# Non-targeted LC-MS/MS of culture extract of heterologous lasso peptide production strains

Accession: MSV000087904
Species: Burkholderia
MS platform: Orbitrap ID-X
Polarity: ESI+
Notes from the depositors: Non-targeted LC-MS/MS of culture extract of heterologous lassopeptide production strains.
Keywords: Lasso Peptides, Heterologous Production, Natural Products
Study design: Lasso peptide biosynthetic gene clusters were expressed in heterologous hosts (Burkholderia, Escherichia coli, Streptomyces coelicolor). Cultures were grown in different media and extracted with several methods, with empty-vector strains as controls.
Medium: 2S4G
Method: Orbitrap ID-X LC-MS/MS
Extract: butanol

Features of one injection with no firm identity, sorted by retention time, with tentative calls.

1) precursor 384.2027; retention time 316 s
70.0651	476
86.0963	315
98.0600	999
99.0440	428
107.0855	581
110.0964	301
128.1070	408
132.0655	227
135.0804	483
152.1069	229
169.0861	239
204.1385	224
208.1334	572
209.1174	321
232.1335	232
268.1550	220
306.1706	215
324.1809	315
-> Tentative composition C19H30NO7+. Estimated probability 0.59.
Fragment ions: 70.0651 = C4H8N+ | 86.0963 = C5H12N+ | 98.0600 = C5H8NO+ | 99.0440 = C5H7O2+ | 107.0855 = C8H11+ | 110.0964 = C7H12N+ | 128.1070 = C7H14NO+ | 132.0655 = C5H10NO3+ | 135.0804 = C9H11O+ | 152.1069 = C9H14NO+ | 169.0861 = C9H13O3+ | 204.1385 = C13H18NO+ | 208.1334 = C12H18NO2+ | 209.1174 = C12H17O3+ | 232.1335 = C14H18NO2+ | 268.1550 = C14H22NO4+ | 306.1706 = C17H24NO4+ loss of C2H6O3 | 324.1809 = C17H26NO5+ loss of C2H4O2

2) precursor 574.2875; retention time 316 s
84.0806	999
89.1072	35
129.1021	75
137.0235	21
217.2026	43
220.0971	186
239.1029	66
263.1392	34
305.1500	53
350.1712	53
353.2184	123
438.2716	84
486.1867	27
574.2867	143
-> Tentative composition C28H40N5O8+. Estimated probability 0.51.
Fragment ions: 84.0806 = C5H10N+ | 129.1021 = C6H13N2O+ | 217.2026 = C10H25N4O+ | 220.0971 = C12H14NO3+ | 239.1029 = C11H15N2O4+ | 305.1500 = C16H21N2O4+ | 350.1712 = C17H24N3O5+ | 438.2716 = C21H36N5O5+ | 574.2867 = precursor

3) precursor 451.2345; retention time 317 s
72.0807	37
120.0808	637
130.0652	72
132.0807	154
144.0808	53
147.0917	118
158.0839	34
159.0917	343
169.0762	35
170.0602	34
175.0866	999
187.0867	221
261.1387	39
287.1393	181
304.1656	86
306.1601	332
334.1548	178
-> Tentatively CC(C)C(NC(=O)C(Cc1c[nH]c2ccccc12)NC(=O)C(N)Cc1ccccc1)C(=O)O or a related isomer (C25H30N4O4, [M+H]+). Estimated probability 0.53.
Candidates for C25H30N4O4 [M+H]+, with the chance of each: CC(C)C(NC(=O)C(Cc1c[nH]c2ccccc12)NC(=O)C(N)Cc1ccccc1)C(=O)O (0.53) | other (0.47)
Fragment ions: 120.0808 = C8H10N+ | 130.0652 = C9H8N+ | 132.0807 = C9H10N+ | 144.0808 = C10H10N+ | 147.0917 = C9H11N2+ | 159.0917 = C10H11N2+ | 175.0866 = C10H11N2O+ | 187.0867 = C11H11N2O+ | 287.1393 = C16H19N2O3+ | 304.1656 = C16H22N3O3+ | 306.1601 = C19H20N3O+ | 334.1548 = C20H20N3O2+

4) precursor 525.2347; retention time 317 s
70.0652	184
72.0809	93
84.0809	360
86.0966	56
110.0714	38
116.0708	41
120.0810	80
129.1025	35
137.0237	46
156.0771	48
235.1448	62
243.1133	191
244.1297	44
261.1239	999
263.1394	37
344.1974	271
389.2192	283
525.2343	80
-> Tentative formulas, best first: C27H33N4O7+ (100% of fragment height). Small ions: 120.0810 C8H10N+, 86.0966 C5H12N+, 84.0809 C5H10N+, 72.0809 C4H10N+, 70.0652 C4H8N+. Possible markers: 84.0809 (lysine or pipecolate immonium), 70.0652 (proline immonium).

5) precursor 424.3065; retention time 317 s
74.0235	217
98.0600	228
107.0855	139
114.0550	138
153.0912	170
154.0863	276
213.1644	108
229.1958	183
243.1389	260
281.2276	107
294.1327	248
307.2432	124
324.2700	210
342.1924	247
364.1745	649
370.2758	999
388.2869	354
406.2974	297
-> Ion C24H42NO5+, likely [M+H]+ of C24H41NO5; structure open.

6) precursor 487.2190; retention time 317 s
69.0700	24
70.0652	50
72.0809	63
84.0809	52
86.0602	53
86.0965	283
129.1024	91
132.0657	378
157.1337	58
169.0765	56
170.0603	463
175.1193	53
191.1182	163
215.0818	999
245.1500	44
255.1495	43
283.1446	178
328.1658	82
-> Tentative formulas, best first: C24H31N4O7+ (100% of fragment height). Small ions: 157.1337 C8H17N2O+, 132.0657 C5H10NO3+, 129.1024 C6H13N2O+, 86.0965 C5H12N+, 86.0602 C4H8NO+, 84.0809 C5H10N+, 72.0809 C4H10N+, 70.0652 C4H8N+. Possible markers: 86.0965 (leucine or isoleucine immonium).

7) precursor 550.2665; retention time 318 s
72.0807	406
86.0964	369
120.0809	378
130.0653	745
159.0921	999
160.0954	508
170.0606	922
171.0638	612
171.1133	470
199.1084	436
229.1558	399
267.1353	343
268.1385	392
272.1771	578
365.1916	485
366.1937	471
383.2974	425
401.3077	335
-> Tentative composition C29H36N5O6+. Estimated probability 0.57.
Fragment ions: 72.0807 = C4H10N+ | 86.0964 = C5H12N+ | 120.0809 = C8H10N+ | 130.0653 = C9H8N+ | 159.0921 = C10H11N2+ | 170.0606 = C11H8NO+ | 171.0638 = C6H9N3O3+• | 171.1133 = C8H15N2O2+ | 199.1084 = C9H15N2O3+ | 229.1558 = C11H21N2O3+ | 272.1771 = C18H24O2+• | 366.1937 = C20H24N5O2+

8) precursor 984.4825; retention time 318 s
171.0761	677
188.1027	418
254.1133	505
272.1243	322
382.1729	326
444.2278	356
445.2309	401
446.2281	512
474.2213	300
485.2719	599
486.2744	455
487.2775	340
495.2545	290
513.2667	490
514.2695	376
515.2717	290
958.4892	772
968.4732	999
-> Small ions: 171.0761 C7H11N2O3+.
